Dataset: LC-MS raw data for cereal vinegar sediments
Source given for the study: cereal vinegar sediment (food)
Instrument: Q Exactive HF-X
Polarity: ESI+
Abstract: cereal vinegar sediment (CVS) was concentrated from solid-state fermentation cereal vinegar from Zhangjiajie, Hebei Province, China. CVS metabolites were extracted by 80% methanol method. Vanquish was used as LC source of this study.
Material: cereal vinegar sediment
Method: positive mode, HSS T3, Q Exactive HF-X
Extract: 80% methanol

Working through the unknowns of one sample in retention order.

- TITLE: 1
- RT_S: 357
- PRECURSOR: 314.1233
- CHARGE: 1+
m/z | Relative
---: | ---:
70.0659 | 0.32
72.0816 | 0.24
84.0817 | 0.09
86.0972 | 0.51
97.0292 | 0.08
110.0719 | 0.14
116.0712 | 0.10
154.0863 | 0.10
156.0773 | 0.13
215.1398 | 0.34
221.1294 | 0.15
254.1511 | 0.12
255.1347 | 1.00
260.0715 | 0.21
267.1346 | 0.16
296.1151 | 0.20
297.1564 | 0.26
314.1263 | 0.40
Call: Ion formula probably C14H20NO7+. Another ion of the same compound would help confirm this.

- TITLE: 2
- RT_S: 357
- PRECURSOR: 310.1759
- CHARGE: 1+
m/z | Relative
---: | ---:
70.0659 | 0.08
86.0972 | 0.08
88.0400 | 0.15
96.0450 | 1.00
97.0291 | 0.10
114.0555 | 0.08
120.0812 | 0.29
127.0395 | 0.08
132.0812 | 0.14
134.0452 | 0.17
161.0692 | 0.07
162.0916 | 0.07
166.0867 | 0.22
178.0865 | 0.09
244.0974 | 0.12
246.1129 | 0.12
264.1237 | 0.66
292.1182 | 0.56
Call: Tentatively Pro-Pro-Pro, O=C(O)C1CCCN1C(=O)C1CCCN1C(=O)C1CCCN1 or a related isomer (C15H23N3O4, [M+H]+).
Structure candidates for C15H23N3O4 [M+H]+, most likely first: Pro-Pro-Pro, O=C(O)C1CCCN1C(=O)C1CCCN1C(=O)C1CCCN1, p=56%; none of these, p=44%
Peak formulas, by exact mass: 70.0659: C4H8N+; 86.0972: C5H12N+; 88.0400: C3H6NO2+; 96.0450: C5H6NO+; 97.0291: C5H5O2+; 114.0555: C5H8NO2+; 120.0812: C8H10N+; 127.0395: C6H7O3+; 132.0812: C9H10N+; 134.0452: C4H8NO4+; 162.0916: C10H12NO+; 166.0867: C9H12NO2+; 178.0865: C10H12NO2+; 246.1129: C14H16NO3+ loss of CH8N2O; 264.1237: C14H18NO4+ loss of CH6N2

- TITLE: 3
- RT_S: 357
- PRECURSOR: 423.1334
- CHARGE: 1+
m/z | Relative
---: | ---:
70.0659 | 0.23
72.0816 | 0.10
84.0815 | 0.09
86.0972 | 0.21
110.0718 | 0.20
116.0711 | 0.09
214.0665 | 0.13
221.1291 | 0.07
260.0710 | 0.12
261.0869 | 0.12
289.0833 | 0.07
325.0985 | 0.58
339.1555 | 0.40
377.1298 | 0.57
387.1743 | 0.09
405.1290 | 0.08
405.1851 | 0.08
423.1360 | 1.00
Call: Tentative formulas, best first: C18H23N4O6S+ 0.58. Top candidate: [M+H]+ of C18H22N4O6S. Assuming C18H23N4O6S+: fragments: 377.1298 C17H21N4O4S+, 325.0985 C13H17N4O4S+, 289.0833 C14H13N2O5+, 221.1291 C12H17N2O2+, 116.0711 C5H10NO2+, 110.0718 C5H8N3+, 86.0972 C5H12N+, 84.0815 C5H10N+, 72.0816 C4H10N+, 70.0659 C4H8N+. Neutral losses: CH2O2 to 377.1298.

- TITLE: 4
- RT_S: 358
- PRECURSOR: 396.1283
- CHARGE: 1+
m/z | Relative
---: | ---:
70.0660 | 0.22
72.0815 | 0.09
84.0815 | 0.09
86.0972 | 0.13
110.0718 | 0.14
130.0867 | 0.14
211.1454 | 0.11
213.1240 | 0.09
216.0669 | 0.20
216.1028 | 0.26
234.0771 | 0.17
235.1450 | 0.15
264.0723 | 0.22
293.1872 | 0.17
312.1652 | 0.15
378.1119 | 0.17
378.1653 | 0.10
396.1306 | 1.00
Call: Neutral losses: C6H10O5 to 234.0771, C6H12O6 to 216.0669. Low-mass fragments fit 130.0867 C6H12NO2+, 110.0718 C5H8N3+, 86.0972 C5H12N+, 84.0815 C5H10N+, 72.0815 C4H10N+, 70.0660 C4H8N+. Possible markers: 110.0718 (histidine immonium), 86.0972 (leucine or isoleucine immonium), 84.0815 (lysine or pipecolate immonium).

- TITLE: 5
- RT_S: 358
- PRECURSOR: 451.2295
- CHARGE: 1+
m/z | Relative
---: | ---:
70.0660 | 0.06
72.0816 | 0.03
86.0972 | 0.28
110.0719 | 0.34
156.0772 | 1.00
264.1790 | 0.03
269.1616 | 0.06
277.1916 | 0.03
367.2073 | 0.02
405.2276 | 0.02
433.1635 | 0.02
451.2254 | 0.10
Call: Ion formula probably C20H31N6O6+.
Peak formulas, by exact mass: 70.0660: C4H8N+; 86.0972: C5H12N+; 110.0719: C5H8N3+; 156.0772: C6H10N3O2+; 269.1616: C12H21N4O3+

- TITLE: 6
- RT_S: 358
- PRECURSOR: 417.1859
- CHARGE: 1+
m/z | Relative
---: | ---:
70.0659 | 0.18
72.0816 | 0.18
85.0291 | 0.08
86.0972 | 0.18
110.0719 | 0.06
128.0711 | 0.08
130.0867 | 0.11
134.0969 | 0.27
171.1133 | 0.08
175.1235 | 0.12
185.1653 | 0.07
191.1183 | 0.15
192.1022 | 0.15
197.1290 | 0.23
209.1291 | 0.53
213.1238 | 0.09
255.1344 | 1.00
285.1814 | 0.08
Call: Tentative formulas, best first: C18H29N2O9+ 0.25. Neutral losses: C6H10O5 to 255.1344. Low-mass fragments fit 134.0969 C9H12N+, 130.0867 C6H12NO2+, 128.0711 C6H10NO2+, 110.0719 C5H8N3+, 86.0972 C5H12N+, 85.0291 C4H5O2+, 72.0816 C4H10N+, 70.0659 C4H8N+. Possible markers: 86.0972 (leucine or isoleucine immonium), 70.0659 (proline immonium).

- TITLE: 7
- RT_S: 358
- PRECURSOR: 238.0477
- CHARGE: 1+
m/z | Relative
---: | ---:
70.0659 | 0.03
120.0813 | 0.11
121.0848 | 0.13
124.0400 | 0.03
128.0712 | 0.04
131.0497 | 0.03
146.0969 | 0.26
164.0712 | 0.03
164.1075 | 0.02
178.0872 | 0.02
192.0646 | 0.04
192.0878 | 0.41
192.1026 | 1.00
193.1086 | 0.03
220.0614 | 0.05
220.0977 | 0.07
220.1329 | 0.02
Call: No annotation.

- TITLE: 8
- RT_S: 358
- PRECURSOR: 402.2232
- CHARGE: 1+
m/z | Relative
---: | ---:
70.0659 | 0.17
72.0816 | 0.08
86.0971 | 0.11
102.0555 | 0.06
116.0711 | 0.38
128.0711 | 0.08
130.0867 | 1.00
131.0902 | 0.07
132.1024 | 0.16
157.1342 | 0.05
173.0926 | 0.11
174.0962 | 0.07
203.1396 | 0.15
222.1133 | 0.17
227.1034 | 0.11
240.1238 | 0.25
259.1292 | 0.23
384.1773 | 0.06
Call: Tentative formulas, best first: C18H32N3O7+ 0.56. Top candidate: [M+H]+ of C18H31N3O7. Assuming C18H32N3O7+: main product ions: 259.1292 C11H19N2O5+, 240.1238 C12H18NO4+, 227.1034 C10H15N2O4+, 222.1133 C12H16NO3+, 203.1396 C9H19N2O3+, 173.0926 C7H13N2O3+, 157.1342 C8H17N2O+, 132.1024 C6H14NO2+, 130.0867 C6H12NO2+, 128.0711 C6H10NO2+, 116.0711 C5H10NO2+, 102.0555 C4H8NO2+, 86.0971 C5H12N+, 72.0816 C4H10N+, 70.0659 C4H8N+.

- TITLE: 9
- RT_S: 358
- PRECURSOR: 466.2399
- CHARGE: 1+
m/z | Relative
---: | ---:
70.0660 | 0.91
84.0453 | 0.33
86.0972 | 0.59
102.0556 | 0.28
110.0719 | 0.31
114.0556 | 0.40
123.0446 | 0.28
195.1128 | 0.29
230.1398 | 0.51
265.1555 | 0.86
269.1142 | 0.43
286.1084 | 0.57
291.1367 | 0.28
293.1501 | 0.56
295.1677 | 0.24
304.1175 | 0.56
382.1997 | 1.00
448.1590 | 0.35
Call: Low-mass fragments fit 123.0446 C7H7O2+, 114.0556 C5H8NO2+, 110.0719 C5H8N3+, 102.0556 C4H8NO2+, 86.0972 C5H12N+, 84.0453 C4H6NO+, 70.0660 C4H8N+. Possible markers: 110.0719 (histidine immonium), 86.0972 (leucine or isoleucine immonium), 84.0453 (glutamate or glutamine fragment).

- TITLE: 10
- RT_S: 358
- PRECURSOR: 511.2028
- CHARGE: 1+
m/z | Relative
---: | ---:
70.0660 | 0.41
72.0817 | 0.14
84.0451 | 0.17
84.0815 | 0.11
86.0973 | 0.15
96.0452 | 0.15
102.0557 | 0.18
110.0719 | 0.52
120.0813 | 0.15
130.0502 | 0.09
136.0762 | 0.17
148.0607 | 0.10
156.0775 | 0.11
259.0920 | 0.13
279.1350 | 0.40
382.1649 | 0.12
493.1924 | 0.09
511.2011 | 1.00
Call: C20H32N4NaO10+; most likely C10H16N2O5 as [2M+Na]+. No structure assigned. Another ion of the same compound would help confirm this.
Peak formulas, by exact mass: 70.0660: C4H8N+; 72.0817: C4H10N+; 84.0451: C4H6NO+; 84.0815: C5H10N+; 86.0973: C5H12N+; 96.0452: C5H6NO+; 102.0557: C4H8NO2+; 110.0719: C5H8N3+; 120.0813: C8H10N+; 130.0502: C5H8NO3+; 136.0762: C8H10NO+; 148.0607: C5H10NO4+; 156.0775: C6H10N3O2+; 259.0920: C8H16N2NaO6+; 279.1350: C14H19N2O4+; 493.1924: C20H30N4NaO9+ loss of H2O; 511.2011: C20H32N4NaO10+ precursor

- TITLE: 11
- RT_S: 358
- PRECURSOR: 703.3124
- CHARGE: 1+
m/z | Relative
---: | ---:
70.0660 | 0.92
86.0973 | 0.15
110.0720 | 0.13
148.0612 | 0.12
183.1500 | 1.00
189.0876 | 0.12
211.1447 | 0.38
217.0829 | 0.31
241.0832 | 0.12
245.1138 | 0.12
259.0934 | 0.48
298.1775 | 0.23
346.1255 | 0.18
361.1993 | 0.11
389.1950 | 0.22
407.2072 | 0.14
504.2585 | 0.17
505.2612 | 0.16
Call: Low-mass fragments fit 148.0612 C5H10NO4+, 110.0720 C5H8N3+, 86.0973 C5H12N+, 70.0660 C4H8N+. Possible markers: 86.0973 (leucine or isoleucine immonium), 70.0660 (proline immonium).

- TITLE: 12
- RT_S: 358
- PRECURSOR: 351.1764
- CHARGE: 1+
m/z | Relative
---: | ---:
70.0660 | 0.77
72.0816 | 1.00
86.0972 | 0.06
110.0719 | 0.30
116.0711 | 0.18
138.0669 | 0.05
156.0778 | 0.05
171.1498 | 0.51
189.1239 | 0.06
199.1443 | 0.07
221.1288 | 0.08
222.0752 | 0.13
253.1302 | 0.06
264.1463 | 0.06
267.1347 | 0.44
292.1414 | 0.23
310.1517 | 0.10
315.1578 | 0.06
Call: Tentative formulas, best first: C14H27N2O8+ 0.56. Top candidate: [M+H]+ of C14H26N2O8. Assuming C14H27N2O8+: main product ions: 315.1578 C14H23N2O6+, 310.1517 C12H24NO8+, 292.1414 C12H22NO7+, 267.1347 C13H19N2O4+, 264.1463 C11H22NO6+, 253.1302 C10H21O7+, 221.1288 C12H17N2O2+, 199.1443 C10H19N2O2+, 189.1239 C8H17N2O3+, 171.1498 C9H19N2O+, 116.0711 C5H10NO2+, 86.0972 C5H12N+, 72.0816 C4H10N+, 70.0660 C4H8N+.

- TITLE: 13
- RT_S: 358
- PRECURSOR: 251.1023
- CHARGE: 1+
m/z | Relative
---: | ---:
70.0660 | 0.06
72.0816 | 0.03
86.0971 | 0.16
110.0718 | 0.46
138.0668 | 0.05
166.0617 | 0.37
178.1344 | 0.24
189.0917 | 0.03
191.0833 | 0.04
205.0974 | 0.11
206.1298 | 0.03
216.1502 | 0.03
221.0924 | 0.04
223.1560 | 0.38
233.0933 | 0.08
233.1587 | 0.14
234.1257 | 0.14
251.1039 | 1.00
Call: Ion formula probably C12H15N2O4+. The call may need more than this one scan.

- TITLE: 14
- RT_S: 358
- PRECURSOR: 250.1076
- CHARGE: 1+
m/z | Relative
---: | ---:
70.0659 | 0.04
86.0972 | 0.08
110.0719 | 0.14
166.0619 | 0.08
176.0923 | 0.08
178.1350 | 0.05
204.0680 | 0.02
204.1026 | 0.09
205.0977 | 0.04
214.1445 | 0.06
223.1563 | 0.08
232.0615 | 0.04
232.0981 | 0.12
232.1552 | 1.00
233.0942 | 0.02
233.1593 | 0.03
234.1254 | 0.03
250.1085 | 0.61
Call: Ion formula probably C13H16NO4+. A better scan would help confirm this.

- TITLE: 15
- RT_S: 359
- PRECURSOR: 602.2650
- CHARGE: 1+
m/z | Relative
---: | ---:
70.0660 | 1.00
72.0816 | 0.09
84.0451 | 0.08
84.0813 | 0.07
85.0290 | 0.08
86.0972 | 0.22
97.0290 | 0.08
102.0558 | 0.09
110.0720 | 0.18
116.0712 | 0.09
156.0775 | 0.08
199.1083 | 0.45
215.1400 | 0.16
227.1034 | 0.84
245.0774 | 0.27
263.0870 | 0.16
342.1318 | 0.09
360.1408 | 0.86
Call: Ion formula probably C29H40N5O7S+. The call may need more than this one scan.
Peak formulas, by exact mass: 70.0660: C4H8N+; 72.0816: C4H10N+; 84.0451: C4H6NO+; 84.0813: C5H10N+; 85.0290: C4H5O2+; 86.0972: C5H12N+; 97.0290: C5H5O2+; 102.0558: C4H8NO2+; 110.0720: C5H8N3+; 116.0712: C5H10NO2+; 156.0775: C6H10N3O2+; 199.1083: C9H15N2O3+; 215.1400: C10H19N2O3+; 227.1034: C10H15N2O4+; 245.0774: C9H13N2O6+; 342.1318: C14H20N3O7+; 360.1408: C26H18NO+

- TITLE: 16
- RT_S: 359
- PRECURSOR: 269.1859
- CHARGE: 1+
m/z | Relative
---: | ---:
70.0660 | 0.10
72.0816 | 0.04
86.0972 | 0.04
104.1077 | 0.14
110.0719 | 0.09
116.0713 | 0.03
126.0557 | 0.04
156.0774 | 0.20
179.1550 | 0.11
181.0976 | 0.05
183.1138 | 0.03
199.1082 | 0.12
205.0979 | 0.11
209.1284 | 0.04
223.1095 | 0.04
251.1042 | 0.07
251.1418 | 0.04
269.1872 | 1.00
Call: Low-mass fragments fit 126.0557 C6H8NO2+, 116.0713 C5H10NO2+, 104.1077 C5H14NO+, 86.0972 C5H12N+, 72.0816 C4H10N+, 70.0660 C4H8N+. Possible markers: 104.1077 (choline), 86.0972 (leucine or isoleucine immonium), 70.0660 (proline immonium).

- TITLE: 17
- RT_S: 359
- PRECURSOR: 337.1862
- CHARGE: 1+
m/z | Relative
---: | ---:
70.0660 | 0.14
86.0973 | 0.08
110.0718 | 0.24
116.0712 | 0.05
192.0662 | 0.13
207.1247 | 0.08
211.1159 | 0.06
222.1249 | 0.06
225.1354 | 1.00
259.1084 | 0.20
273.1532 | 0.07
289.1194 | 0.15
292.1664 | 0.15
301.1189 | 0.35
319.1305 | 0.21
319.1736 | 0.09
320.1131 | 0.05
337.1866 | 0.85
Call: Neutral losses: CH3NO to 292.1664. Low-mass fragments fit 116.0712 C5H10NO2+, 110.0718 C5H8N3+, 86.0973 C5H12N+, 70.0660 C4H8N+. Possible markers: 110.0718 (histidine immonium).

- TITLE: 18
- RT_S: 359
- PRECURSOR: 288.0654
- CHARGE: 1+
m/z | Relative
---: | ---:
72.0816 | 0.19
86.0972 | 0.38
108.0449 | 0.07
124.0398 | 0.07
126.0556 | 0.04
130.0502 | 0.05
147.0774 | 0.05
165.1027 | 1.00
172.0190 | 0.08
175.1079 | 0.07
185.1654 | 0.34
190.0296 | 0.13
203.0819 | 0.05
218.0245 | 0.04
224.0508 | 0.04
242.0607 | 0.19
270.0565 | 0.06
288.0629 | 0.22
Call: Neutral losses: CH2O2 to 242.0607. Low-mass fragments fit 165.1027 C9H13N2O+, 130.0502 C5H8NO3+, 124.0398 C6H6NO2+, 108.0449 C6H6NO+, 86.0972 C5H12N+, 72.0816 C4H10N+. Possible markers: 86.0972 (leucine or isoleucine immonium).

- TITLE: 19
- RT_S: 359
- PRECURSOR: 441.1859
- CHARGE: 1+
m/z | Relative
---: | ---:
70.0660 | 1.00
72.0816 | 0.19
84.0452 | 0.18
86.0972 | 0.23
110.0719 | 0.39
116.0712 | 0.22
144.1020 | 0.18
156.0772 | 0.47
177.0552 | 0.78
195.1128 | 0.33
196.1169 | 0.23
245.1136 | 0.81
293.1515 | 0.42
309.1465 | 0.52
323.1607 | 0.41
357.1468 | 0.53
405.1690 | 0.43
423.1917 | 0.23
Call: Tentative formulas, best first: C19H26N6NaO5+ 0.50. Top candidate: [M+Na]+ of C19H26N6O5. Assuming C19H26N6NaO5+: peaks explained: 196.1169 C6H15N5NaO+, 195.1128 C10H15N2O2+, 177.0552 C10H9O3+, 156.0772 C6H10N3O2+, 144.1020 C7H14NO2+, 116.0712 C5H10NO2+, 110.0719 C5H8N3+, 86.0972 C5H12N+, 84.0452 C4H6NO+, 72.0816 C4H10N+, 70.0660 C4H8N+.

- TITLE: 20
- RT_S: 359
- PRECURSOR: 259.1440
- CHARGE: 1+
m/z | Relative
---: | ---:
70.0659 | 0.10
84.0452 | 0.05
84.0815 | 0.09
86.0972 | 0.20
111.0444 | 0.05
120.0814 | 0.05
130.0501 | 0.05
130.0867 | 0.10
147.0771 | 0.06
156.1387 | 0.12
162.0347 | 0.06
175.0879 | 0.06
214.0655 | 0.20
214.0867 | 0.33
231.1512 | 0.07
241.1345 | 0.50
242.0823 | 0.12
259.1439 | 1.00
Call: Ion formula probably C15H19N2O2+.
Peak formulas, by exact mass: 70.0659: C4H8N+; 84.0452: C4H6NO+; 84.0815: C5H10N+; 86.0972: C5H12N+; 111.0444: C6H7O2+; 120.0814: C8H10N+; 130.0867: C6H12NO2+; 175.0879: C10H11N2O+ loss of C5H8O; 214.0867: C13H12NO2+ loss of C2H7N; 231.1512: C14H19N2O+ loss of CO; 241.1345: C15H17N2O+ loss of H2O; 259.1439: C15H19N2O2+ precursor

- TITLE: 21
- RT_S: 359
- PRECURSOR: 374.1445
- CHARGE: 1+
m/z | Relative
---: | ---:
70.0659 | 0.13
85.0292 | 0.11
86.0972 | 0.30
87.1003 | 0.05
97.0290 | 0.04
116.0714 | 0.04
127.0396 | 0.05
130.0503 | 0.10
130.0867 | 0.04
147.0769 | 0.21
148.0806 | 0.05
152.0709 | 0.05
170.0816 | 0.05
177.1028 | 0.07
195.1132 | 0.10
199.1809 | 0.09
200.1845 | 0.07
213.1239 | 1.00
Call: Composition C16H24NO9+; not identified further. A better scan would help confirm this. Some main peaks are unassigned, so the spectrum may be mixed.

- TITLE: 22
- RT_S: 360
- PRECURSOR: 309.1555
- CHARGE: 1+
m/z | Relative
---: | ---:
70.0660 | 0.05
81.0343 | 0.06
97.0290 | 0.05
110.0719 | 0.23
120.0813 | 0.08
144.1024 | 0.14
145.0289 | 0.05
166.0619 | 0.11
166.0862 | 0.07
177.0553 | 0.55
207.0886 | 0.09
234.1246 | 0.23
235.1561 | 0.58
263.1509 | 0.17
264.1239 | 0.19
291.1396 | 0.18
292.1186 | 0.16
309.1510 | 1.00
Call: Tentative formulas, best first: C14H21N4O4+ 0.77. Top candidate: [M+H]+ of C14H20N4O4. Assuming C14H21N4O4+: fragments: 263.1509 C13H19N4O2+, 235.1561 C12H19N4O+, 234.1246 C12H16N3O2+, 207.0886 C9H11N4O2+, 177.0553 C10H9O3+, 166.0862 C9H12NO2+, 166.0619 C7H8N3O2+, 145.0289 C9H5O2+, 144.1024 C7H14NO2+, 120.0813 C8H10N+, 110.0719 C5H8N3+, 97.0290 C5H5O2+, 81.0343 C5H5O+, 70.0660 C4H8N+. Neutral losses: CH2O2 to 263.1509, C2H2O3 to 235.1561, C2H5NO2 to 234.1246.

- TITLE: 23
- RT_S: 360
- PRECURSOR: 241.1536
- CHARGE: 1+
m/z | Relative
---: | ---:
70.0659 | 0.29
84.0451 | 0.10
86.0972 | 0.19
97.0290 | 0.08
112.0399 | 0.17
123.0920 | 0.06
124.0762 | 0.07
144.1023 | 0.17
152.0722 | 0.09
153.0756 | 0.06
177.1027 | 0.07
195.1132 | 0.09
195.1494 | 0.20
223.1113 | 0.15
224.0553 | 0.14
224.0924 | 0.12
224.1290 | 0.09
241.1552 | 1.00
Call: Ion formula probably C12H21N2O3+. A better scan would help confirm this.
Peak formulas, by exact mass: 70.0659: C4H8N+; 84.0451: C4H6NO+; 86.0972: C5H12N+; 97.0290: C5H5O2+; 112.0399: C5H6NO2+; 123.0920: C7H11N2+; 124.0762: C7H10NO+; 144.1023: C7H14NO2+ loss of C5H7NO; 152.0722: C8H10NO2+ loss of C4H11NO; 177.1027: C10H13N2O+ loss of C2H8O2; 195.1132: C10H15N2O2+ loss of C2H6O; 195.1494: C11H19N2O+ loss of CH2O2; 224.1290: C12H18NO3+ loss of NH3; 241.1552: C12H21N2O3+ precursor

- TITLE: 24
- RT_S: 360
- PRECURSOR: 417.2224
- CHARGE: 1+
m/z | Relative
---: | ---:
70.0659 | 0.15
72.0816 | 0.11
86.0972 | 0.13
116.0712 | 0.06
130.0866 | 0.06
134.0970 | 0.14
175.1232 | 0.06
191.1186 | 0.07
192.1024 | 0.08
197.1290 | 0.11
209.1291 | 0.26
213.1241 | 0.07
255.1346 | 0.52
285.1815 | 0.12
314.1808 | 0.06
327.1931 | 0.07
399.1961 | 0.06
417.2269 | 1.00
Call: Tentative formulas, best first: C19H33N2O8+ 0.30. Neutral losses: C5H8O4 to 285.1815. Low-mass fragments fit 134.0970 C9H12N+, 130.0866 C6H12NO2+, 116.0712 C5H10NO2+, 86.0972 C5H12N+, 72.0816 C4H10N+, 70.0659 C4H8N+. Possible markers: 86.0972 (leucine or isoleucine immonium), 70.0659 (proline immonium).

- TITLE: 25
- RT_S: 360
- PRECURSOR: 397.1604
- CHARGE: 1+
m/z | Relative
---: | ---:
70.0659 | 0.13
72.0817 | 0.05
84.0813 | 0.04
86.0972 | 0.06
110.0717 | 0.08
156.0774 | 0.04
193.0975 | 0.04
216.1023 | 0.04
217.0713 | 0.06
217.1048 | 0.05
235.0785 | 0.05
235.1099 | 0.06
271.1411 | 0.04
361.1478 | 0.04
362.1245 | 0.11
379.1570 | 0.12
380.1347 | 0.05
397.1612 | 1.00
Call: Neutral losses: NH3 to 380.1347, H2O + NH3 to 362.1245, C6H10O5 to 235.1099. Low-mass fragments fit 156.0774 C6H10N3O2+, 110.0717 C5H8N3+, 86.0972 C5H12N+, 84.0813 C5H10N+, 72.0817 C4H10N+, 70.0659 C4H8N+. Possible markers: 110.0717 (histidine immonium), 86.0972 (leucine or isoleucine immonium), 84.0813 (lysine or pipecolate immonium).
